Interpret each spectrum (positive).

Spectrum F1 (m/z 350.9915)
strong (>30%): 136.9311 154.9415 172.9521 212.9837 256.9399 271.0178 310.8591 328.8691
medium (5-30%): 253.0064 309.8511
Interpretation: Likely inorganic or metal-containing ion. Retention 0.7 min.

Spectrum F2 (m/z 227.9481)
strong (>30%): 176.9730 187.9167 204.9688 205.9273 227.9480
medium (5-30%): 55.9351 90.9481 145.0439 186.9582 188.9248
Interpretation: Likely inorganic or metal-containing ion. Retention 0.7 min.

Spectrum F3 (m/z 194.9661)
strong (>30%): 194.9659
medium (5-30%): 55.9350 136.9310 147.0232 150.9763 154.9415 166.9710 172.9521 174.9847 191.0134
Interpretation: Losses from the precursor: CO to 166.9710, CO2 to 150.9763. Retention 0.9 min.

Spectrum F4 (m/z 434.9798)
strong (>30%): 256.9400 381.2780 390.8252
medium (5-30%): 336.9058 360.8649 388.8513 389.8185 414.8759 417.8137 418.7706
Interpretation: Likely inorganic or metal-containing ion. Retention 0.6 min.

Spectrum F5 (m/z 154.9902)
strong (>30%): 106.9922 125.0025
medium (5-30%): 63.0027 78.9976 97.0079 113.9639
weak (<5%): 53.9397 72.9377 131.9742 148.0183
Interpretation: Reads as iron adduct ion (FeC4H7N2O+). This scan alone may not settle the call. Retention 0.9 min.

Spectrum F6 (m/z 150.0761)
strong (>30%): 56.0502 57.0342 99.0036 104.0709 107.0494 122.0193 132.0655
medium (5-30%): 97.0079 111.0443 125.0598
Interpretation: Best ion formula, uncertain: C5H12NO4+. Much of the strong signal is not assigned to this ion. Retention 0.7 min.

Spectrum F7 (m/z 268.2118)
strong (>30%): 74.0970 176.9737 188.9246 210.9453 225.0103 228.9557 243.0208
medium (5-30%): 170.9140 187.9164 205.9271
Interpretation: Fragments with one fitting formula: 74.0970 C4H12N+. Retention 0.6 min.

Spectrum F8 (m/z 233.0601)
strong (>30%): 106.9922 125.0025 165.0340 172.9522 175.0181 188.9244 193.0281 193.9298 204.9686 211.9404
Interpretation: Not annotated. Retention 0.7 min.

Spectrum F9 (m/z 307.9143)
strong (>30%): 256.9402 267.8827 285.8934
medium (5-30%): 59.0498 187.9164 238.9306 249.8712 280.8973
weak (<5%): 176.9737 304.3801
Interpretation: Likely inorganic or metal-containing ion. Retention 0.6 min.

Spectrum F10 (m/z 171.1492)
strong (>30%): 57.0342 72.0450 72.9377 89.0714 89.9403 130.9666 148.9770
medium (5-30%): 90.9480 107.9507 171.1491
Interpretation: Best ion formula, uncertain: C9H19N2O+. Much of the strong signal is not assigned to this ion. Retention 0.7 min.

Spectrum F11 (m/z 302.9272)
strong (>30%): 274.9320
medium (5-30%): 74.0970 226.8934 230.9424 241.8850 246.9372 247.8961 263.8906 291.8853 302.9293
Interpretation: Likely inorganic or metal-containing ion. Retention 0.7 min.

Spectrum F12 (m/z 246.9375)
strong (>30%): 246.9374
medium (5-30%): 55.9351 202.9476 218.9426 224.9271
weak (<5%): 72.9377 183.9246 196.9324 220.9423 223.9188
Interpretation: Losses from the precursor: CO to 218.9426, CO2 to 202.9476. Retention 0.9 min.

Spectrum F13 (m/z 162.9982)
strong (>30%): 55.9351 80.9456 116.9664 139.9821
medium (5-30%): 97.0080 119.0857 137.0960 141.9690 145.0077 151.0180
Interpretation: Likely inorganic or metal-containing ion. This scan alone may not settle the call. Retention 0.8 min.

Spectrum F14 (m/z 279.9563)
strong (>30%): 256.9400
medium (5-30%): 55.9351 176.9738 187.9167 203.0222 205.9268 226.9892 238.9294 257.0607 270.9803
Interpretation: Likely inorganic or metal-containing ion. Retention 0.9 min.

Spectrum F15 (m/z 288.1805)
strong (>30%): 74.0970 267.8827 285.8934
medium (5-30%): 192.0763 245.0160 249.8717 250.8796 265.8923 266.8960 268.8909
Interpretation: The ion is C14H26NO5+. Much of the strong signal is not assigned to this ion. Retention 0.9 min.

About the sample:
Source given for the study: environmental samples
Mass spectrometer: Q Exactive HF
Preparation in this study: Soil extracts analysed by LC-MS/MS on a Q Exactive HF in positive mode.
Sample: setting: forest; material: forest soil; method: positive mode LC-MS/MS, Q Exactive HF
Data set: Tuebingen Forest Soil Meta-Metabolome
Repository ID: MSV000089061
